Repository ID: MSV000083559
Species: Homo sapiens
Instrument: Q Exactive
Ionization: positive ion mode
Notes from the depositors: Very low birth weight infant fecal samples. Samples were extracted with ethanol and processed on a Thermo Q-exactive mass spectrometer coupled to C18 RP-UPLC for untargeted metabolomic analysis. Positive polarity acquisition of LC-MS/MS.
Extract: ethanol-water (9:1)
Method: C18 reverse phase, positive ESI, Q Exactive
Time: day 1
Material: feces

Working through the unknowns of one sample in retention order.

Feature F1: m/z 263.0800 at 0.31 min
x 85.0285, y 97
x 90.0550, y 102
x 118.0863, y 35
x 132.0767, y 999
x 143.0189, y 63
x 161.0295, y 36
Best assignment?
Low-mass fragments fit 90.0550 C3H8NO2+, 85.0285 C4H5O2+.

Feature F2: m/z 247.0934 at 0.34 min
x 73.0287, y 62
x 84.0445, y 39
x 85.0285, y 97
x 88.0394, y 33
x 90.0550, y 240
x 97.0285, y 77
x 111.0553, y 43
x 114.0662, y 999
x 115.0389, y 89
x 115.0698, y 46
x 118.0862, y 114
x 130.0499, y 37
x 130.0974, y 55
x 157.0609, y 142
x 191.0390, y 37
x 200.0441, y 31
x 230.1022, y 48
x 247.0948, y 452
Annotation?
Low-mass fragments fit 157.0609 C6H9N2O3+, 114.0662 C4H8N3O+, 90.0550 C3H8NO2+.

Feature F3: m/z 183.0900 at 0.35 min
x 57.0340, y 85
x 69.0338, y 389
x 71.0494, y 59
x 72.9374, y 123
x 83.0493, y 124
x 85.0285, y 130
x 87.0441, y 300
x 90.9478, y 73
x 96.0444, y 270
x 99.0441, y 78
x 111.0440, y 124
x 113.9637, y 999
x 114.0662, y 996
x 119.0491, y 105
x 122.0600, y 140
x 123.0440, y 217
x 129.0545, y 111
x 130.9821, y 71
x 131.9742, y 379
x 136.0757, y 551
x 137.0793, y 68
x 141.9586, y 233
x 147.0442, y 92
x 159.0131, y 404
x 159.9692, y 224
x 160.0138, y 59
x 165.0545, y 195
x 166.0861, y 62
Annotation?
Unknown.

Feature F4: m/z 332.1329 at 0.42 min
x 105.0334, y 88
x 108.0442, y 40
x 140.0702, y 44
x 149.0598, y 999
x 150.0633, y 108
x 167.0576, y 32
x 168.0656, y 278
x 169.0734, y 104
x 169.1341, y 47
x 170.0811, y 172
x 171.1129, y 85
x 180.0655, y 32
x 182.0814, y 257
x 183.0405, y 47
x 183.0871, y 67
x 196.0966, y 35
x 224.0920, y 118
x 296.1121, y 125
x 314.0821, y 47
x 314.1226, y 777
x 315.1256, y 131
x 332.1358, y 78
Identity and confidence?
Precursor loses H2O to 314.1226, 2 H2O to 296.1121, C6H10O5 to 170.0811. Tentative composition C12H23NNaO8+. This ion alone may not settle the call.

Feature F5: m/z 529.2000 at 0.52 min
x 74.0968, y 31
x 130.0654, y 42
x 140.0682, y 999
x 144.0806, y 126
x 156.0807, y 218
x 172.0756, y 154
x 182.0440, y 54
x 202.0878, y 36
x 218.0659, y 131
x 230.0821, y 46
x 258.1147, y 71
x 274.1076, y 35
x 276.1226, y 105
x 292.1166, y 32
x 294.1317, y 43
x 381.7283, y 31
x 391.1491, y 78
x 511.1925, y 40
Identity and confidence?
Low-mass fragments fit 156.0807 C11H10N+, 144.0806 C10H10N+. Candidate ion formulas, none certain: C21H34N2NaO12+, score 0.09.

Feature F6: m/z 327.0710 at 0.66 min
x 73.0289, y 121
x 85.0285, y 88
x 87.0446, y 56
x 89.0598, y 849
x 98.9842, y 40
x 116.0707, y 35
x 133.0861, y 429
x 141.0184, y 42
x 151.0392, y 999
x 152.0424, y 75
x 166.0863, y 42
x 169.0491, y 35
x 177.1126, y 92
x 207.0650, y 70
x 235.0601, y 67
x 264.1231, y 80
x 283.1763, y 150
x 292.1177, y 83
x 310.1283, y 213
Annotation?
Precursor loses C6H8O6 to 151.0392. Low-mass fragments fit 89.0598 C4H9O2+, 85.0285 C4H5O2+, 73.0289 C3H5O2+.

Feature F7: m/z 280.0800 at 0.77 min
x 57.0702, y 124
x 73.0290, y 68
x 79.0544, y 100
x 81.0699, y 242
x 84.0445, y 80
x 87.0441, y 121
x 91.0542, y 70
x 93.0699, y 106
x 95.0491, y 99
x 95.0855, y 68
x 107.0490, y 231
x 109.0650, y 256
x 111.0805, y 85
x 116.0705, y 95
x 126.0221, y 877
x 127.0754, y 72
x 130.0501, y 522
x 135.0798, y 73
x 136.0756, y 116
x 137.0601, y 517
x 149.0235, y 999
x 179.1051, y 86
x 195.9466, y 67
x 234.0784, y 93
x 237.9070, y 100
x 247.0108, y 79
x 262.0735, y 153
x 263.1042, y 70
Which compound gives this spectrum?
Low-mass fragments fit 130.0501 C5H8NO3+, 109.0650 C7H9O+, 81.0699 C6H9+.

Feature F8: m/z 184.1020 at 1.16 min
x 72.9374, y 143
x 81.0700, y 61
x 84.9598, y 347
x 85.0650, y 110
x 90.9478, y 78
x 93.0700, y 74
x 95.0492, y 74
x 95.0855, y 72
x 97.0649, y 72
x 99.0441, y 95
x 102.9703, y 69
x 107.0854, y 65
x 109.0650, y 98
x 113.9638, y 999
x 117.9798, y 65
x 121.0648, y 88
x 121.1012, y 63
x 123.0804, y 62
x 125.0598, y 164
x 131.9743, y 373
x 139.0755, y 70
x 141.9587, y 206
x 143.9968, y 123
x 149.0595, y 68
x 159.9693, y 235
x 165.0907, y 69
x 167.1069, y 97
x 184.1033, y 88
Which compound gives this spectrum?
Tentative composition C6H11N6O+. The selected precursor is its M+1 isotope peak.

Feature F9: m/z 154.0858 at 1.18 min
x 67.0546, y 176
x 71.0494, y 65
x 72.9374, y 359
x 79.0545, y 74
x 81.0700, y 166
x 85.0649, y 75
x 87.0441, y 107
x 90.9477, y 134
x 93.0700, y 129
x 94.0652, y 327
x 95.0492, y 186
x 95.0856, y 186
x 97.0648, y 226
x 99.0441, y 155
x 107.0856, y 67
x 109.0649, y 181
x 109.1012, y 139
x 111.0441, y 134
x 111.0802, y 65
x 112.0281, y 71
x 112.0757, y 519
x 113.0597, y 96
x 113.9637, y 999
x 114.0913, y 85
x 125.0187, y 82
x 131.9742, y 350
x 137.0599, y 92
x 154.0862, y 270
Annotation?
Precursor loses C2H2O to 112.0757, CH3NO to 109.0649, C2H4O2 to 94.0652. Main product ions: 112.0757 C6H10NO+, 109.0649 C7H9O+, 97.0648 C6H9O+, 95.0856 C7H11+, 95.0492 C6H7O+, 94.0652 C6H8N+. Tentative composition C8H12NO2+.

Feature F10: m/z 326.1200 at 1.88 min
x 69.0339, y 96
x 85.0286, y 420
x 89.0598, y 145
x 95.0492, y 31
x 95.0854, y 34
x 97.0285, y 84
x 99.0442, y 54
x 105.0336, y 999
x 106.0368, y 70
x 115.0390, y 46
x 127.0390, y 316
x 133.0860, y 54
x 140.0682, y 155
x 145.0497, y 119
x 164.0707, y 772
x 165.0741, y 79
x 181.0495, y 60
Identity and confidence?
Low-mass fragments fit 89.0598 C4H9O2+, 85.0286 C4H5O2+, 69.0339 C4H5O+. Candidate ion formulas, none certain: C10H20N3O9+, score 0.11.

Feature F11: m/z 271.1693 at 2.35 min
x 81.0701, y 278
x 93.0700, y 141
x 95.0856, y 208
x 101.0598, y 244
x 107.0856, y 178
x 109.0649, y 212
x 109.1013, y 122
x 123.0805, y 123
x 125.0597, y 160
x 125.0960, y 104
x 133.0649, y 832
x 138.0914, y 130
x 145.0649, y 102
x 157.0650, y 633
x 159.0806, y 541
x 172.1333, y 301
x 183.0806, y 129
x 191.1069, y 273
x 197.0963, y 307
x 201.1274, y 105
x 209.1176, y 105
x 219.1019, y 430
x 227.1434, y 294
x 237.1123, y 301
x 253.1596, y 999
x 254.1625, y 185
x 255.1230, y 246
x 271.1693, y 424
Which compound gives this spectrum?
Precursor loses H2O to 253.1596. Main product ions: 253.1596 C18H21O+, 227.1434 C16H19O+, 197.0963 C14H13O+, 159.0806 C11H11O+, 157.0650 C11H9O+, 133.0649 C9H9O+. Likely Estrone, CC12CCC3c4ccc(O)cc4CCC3C1CCC2=O or a close isomer (C18H22O2, [M+H]+). Class: Steroids and steroid derivatives.
Candidates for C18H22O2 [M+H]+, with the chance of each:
  Estrone, CC12CCC3c4ccc(O)cc4CCC3C1CCC2=O (0.50)
  CC12CCC(=O)C1C1CCc3cc(O)ccc3C1CC2 (0.05)
  CC12CCC3c4ccc(O)cc4CCC3C1CC(=O)C2 (0.03)
  CC12CCC3c4ccc(O)cc4CCC3C1CC1OC12 (0.03)
  none of these (0.39)

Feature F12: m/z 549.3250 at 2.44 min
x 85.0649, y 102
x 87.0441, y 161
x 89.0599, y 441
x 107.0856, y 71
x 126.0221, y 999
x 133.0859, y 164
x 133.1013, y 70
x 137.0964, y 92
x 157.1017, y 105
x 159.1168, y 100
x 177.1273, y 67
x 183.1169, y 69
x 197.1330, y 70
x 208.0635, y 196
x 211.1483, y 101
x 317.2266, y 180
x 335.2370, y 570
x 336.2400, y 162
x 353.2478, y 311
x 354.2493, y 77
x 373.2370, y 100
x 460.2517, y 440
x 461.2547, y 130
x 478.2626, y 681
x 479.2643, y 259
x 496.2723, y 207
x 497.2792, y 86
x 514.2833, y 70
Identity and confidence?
Low-mass fragments fit 157.1017 C12H13+, 89.0599 C4H9O2+, 87.0441 C4H7O2+.

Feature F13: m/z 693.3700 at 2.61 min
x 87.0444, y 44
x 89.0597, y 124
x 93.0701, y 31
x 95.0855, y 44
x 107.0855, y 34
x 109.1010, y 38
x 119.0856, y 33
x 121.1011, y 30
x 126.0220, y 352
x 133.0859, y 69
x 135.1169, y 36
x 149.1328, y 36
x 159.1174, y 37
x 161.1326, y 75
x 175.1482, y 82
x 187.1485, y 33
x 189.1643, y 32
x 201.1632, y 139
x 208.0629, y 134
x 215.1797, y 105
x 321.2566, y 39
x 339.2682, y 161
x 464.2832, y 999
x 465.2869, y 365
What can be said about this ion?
Low-mass fragments fit 161.1326 C12H17+, 89.0597 C4H9O2+.

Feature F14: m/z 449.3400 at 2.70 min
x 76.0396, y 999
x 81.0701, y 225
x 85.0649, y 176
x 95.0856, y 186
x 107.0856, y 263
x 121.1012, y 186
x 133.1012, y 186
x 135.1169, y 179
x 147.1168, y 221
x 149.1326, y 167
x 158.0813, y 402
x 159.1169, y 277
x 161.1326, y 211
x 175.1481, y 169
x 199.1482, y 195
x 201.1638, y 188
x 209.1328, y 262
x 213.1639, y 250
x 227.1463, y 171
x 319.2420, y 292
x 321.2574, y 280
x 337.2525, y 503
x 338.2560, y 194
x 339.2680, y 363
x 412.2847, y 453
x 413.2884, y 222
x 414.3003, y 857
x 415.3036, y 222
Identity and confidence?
Low-mass fragments fit 159.1169 C12H15+, 158.0813 C7H12NO3+, 76.0396 C2H6NO2+.

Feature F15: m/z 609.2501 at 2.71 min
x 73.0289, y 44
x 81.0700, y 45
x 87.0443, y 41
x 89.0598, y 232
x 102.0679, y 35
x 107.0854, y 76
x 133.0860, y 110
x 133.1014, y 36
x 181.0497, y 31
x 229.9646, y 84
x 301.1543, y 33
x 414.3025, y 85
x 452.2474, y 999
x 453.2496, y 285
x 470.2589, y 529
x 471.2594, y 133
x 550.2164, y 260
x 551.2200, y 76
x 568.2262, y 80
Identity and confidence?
Low-mass fragments fit 133.0860 C6H13O3+, 107.0854 C8H11+, 89.0598 C4H9O2+.
